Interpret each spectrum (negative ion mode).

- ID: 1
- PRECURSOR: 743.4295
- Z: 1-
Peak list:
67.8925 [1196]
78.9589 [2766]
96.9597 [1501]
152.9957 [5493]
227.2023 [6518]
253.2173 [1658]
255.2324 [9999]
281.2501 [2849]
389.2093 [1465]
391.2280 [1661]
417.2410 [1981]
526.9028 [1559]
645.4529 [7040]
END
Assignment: Ranked ion formulas (unconfirmed): C42H64O9P- (score 0.18, explains 84%). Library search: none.

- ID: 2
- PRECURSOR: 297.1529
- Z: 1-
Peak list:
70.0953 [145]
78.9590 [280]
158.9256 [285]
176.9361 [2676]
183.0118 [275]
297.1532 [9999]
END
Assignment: Reads as inorganic or metal-containing ion.

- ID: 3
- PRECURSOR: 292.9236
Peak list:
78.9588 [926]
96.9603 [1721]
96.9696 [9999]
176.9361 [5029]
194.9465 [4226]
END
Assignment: Reads as inorganic or metal-containing ion.

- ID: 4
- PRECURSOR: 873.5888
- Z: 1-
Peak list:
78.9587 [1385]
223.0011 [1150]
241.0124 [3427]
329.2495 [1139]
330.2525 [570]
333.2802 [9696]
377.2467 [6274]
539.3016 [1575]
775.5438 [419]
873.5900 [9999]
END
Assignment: Tentatively the lipid PI O-38:3 (C47H87O12P, [M-H]-).
Peak formulas, by exact mass: 78.9587 O3P- | 223.0011 C6H8O7P- | 241.0124 C6H10O8P- | 329.2495 C22H33O2- | 333.2802 C22H37O2- | 377.2467 C19H38O5P- | 539.3016 C25H48O10P- | 873.5900 precursor

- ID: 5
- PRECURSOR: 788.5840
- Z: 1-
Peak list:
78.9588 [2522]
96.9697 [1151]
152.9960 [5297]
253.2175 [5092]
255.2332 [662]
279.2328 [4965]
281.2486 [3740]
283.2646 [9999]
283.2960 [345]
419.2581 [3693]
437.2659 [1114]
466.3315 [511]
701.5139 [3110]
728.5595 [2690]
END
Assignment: Ion formula probably C43H83NO9P-.
Peak formulas, by exact mass: 78.9588 O3P- | 96.9697 H2O4P- | 152.9960 C3H6O5P- | 253.2175 C16H29O2- | 255.2332 C16H31O2- | 279.2328 C18H31O2- | 281.2486 C18H33O2- | 283.2646 C18H35O2- | 437.2659 C21H42O7P- | 466.3315 C23H49NO6P- | 701.5139 C39H74O8P- loss of C4H9NO | 728.5595 C41H79NO7P- loss of C2H4O2

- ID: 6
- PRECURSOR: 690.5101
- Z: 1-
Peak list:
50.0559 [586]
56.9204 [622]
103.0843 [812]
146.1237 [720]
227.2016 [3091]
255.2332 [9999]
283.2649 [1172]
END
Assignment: Probably PE 32:0, C37H74NO8P, as [M-H]-.
Peak formulas, by exact mass: 227.2016 C14H27O2- | 255.2332 C16H31O2- | 283.2649 C18H35O2-

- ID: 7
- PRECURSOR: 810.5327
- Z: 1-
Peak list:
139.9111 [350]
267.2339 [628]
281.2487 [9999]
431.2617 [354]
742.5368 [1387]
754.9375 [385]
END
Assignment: C44H77NO10P-; most likely C43H76NO8P as [M+HCOO]-. No structure assigned. Likely class: Glycerophospholipids.
Peak formulas, by exact mass: 267.2339 C17H31O2- | 281.2487 C18H33O2-

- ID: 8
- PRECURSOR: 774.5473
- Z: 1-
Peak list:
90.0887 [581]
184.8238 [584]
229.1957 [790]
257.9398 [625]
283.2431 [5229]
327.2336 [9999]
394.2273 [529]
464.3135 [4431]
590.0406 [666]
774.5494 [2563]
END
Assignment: Tentatively the lipid PE O-40:7 (C45H78NO7P, [M-H]-).
Peak formulas, by exact mass: 229.1957 C17H25- | 283.2431 C21H31- | 327.2336 C22H31O2- | 464.3135 C23H47NO6P- | 774.5494 precursor

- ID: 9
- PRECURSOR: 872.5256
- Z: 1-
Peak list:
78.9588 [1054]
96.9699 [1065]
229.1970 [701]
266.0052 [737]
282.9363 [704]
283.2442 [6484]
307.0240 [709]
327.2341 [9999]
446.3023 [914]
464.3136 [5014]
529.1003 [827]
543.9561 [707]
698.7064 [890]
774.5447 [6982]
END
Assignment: Neutral losses: H3PO4 to 774.5447. No formula scored well. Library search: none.

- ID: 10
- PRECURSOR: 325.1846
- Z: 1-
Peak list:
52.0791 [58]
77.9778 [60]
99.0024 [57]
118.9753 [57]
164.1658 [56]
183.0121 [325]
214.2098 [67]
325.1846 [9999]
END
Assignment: Ranked ion formulas (unconfirmed): C18H29O3S- (score 0.17, explains 40%). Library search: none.

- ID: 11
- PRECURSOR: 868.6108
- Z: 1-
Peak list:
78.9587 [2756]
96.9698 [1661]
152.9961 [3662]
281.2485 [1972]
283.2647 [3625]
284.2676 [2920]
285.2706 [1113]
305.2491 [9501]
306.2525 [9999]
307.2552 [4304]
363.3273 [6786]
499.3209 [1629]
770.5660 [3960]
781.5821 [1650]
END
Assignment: Ion formula C48H87NO10P-; adduct and structure open. Likely class: Glycerophospholipids.
Peak formulas, by exact mass: 78.9587 O3P- | 96.9698 H2O4P- | 152.9961 C3H6O5P- | 281.2485 C18H33O2- | 283.2647 C18H35O2- | 305.2491 C20H33O2- | 363.3273 C24H43O2- | 499.3209 C27H48O6P- | 770.5660 C47H79O6P-•

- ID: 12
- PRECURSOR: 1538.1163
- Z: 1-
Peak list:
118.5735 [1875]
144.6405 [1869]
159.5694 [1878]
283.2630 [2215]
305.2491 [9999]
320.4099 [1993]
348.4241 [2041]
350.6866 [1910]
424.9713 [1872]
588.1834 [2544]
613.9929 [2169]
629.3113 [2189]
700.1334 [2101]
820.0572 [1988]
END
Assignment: Ion formula probably C86H159N2O16P2-. Another ion of the same compound would help confirm this. Some main peaks are unassigned, so the spectrum may be mixed.

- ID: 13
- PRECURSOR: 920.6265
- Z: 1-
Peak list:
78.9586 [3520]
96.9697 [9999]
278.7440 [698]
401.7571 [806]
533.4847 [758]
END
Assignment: C48H91NO13P-; most likely C48H92NO13P as [M-H]-. No structure assigned.
Candidates for C48H92NO13P [M-H]-, with the chance of each: CCCCCCCCCCCCCC(=O)OC(CCCCCCCCCCC)CC(=O)NC(C=O)C(OC(=O)CC(O)CCCCCCCCCCC)C(OP(=O)(O)O)C(O)CO, p=0.07 | CCCCCCCCCCCCCC(=O)OC(CCCCCCCCCCC)CC(=O)OC1C(NC(=O)CC(O)CCCCCCCCCCC)C(O)OC(CO)C1OP(=O)(O)O, p=0.05 | CCCCCCCCCCCCCC(=O)OC(CCCCCCCCCCC)CC(=O)OC1C(O)C(CO)OC(OP(=O)(O)O)C1NC(=O)CC(O)CCCCCCCCCCC, p=0.05 | CCCCCCCCCCCCCC(=O)OC(CCCCCCCCCCC)CC(=O)OC(C(C=O)NC(=O)CC(O)CCCCCCCCCCC)C(OP(=O)(O)O)C(O)CO, p=0.04 | not listed, p=0.79
Peak formulas, by exact mass: 78.9586 O3P- | 96.9697 H2O4P-

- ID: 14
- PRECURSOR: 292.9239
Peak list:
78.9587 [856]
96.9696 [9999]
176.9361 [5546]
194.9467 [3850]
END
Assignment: Reads as inorganic or metal-containing ion.

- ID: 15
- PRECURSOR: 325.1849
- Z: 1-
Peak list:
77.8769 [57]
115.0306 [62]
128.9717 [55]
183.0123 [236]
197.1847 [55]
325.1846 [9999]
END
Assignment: Ion formula probably C18H29O3S-.
Candidates for C18H30O3S [M-H]-, with the chance of each: 2-dodecylbenzenesulfonic acid, CCCCCCCCCCCCc1ccccc1S(=O)(=O)O, p=0.26 | not listed, p=0.74
Peak formulas, by exact mass: 183.0123 C8H7O3S- | 325.1846 precursor

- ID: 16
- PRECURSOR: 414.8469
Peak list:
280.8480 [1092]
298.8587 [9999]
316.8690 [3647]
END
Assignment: Reads as inorganic or metal-containing ion.

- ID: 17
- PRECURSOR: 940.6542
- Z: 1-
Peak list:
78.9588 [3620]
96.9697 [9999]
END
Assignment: Probably PI-Cer 42:0;O5, C48H96NO14P, as [M-H]-.
Peak formulas, by exact mass: 78.9588 O3P- | 96.9697 H2O4P-

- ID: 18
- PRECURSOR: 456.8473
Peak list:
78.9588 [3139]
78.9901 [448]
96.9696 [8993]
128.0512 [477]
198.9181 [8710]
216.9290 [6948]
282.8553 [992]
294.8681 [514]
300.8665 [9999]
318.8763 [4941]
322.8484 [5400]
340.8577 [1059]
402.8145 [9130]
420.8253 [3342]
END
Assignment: Reads as inorganic or metal-containing ion.

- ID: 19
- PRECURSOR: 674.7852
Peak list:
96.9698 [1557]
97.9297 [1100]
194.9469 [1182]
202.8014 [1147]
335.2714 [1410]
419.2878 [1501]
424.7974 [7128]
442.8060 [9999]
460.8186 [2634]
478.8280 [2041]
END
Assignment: Reads as inorganic or metal-containing ion.

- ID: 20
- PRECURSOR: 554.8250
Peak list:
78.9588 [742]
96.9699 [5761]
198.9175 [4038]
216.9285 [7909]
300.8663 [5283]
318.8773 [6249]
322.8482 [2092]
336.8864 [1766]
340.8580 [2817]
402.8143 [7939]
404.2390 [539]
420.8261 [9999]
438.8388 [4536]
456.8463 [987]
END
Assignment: Reads as inorganic or metal-containing ion.

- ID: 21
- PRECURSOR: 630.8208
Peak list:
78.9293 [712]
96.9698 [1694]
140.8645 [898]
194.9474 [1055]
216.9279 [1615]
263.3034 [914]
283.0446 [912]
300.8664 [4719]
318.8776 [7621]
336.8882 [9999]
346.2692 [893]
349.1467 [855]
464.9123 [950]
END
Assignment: Reads as inorganic or metal-containing ion.

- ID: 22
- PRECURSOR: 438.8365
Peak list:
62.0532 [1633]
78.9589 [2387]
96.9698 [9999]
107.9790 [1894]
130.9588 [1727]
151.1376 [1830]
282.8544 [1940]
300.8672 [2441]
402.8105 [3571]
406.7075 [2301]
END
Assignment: Reads as inorganic or metal-containing ion.

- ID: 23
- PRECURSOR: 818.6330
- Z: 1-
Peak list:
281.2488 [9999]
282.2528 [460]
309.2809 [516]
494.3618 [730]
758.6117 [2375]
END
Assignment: Tentatively the lipid PC O-36:1 (C44H88NO7P, [M+HCOO]-).
Peak formulas, by exact mass: 281.2488 C18H33O2- | 309.2809 C20H37O2- | 494.3618 C25H53NO6P-

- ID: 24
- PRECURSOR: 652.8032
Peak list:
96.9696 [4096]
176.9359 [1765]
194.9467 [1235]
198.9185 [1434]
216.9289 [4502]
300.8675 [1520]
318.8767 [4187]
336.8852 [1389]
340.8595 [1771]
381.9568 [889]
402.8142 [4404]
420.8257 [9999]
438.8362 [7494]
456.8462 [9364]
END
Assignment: Reads as inorganic or metal-containing ion.

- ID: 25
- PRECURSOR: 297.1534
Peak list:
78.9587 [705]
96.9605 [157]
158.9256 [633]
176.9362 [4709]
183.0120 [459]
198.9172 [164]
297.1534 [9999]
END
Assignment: Reads as inorganic or metal-containing ion.

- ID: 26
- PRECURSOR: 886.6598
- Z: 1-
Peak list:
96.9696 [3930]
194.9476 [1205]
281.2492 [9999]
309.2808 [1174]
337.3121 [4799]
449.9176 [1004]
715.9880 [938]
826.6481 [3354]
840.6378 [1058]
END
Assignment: Probably PC 40:2, C48H92NO8P, as [M+HCOO]-.
Peak formulas, by exact mass: 96.9696 H2O4P- | 281.2492 C18H33O2- | 309.2808 C20H37O2- | 337.3121 C22H41O2- | 826.6481 C48H91O8P-•

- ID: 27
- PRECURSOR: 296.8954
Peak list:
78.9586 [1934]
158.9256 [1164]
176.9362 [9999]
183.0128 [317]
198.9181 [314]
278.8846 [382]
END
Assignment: Reads as inorganic or metal-containing ion.

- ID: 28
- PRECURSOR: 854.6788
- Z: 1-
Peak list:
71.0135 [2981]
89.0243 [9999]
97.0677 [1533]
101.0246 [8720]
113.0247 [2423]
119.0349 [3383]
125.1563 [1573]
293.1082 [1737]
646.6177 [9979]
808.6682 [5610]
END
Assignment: Tentatively the lipid HexCer 42:2;O2 (C48H91NO8, [M+HCOO]-).
Peak formulas, by exact mass: 71.0135 C3H3O2- | 89.0243 C3H5O3- | 101.0246 C4H5O3- | 113.0247 C5H5O3- | 119.0349 C4H7O4- | 646.6177 C42H80NO3- | 808.6682 C48H90NO8- loss of CH2O2

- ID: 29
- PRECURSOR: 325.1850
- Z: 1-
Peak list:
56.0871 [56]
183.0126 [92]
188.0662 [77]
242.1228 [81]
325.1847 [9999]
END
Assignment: Ion formula probably C18H29O3S-.

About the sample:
Organism: Homo sapiens
Acquired on: Thermo Q Exactive Orbitrap
Strain: LNCaP AI
Material: LNCaP AI cells
Extract: butanol-methanol (1:1)
Method: negative polarity, reversed-phase C18
Sample: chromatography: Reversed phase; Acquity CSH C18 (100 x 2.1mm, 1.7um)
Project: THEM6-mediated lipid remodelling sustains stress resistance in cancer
